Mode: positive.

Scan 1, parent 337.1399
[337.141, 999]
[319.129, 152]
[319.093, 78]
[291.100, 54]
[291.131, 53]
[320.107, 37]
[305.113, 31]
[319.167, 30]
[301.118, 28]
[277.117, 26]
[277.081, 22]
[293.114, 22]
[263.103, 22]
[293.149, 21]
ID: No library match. No formula scored well. Mass differences fit H2O to 319.129, CH4O to 305.113, 2 H2O to 301.118, C2H4O2 to 277.117. RT = 1.6 min

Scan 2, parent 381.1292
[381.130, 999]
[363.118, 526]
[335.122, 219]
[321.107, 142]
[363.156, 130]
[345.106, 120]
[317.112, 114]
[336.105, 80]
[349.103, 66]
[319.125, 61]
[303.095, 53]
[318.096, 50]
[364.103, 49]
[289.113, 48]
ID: Reads as metal adduct ion. RT = 1.6 min

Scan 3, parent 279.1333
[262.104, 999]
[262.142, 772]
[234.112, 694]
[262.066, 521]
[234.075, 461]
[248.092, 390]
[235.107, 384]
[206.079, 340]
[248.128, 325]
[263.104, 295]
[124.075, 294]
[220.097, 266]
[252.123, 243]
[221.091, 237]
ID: Best ion formula, uncertain: C14H19N2O4+. Possibly formed in the source. RT = 1.7 min

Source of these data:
Source given for the study: environmental samples
Mass spectrometer: Q Exactive
Study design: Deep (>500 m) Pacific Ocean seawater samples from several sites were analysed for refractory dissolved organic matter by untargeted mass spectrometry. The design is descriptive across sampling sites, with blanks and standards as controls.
Material: deep seawater dissolved organic matter
Setting: California Current Ecosystem, deep water (>500 m)
Project: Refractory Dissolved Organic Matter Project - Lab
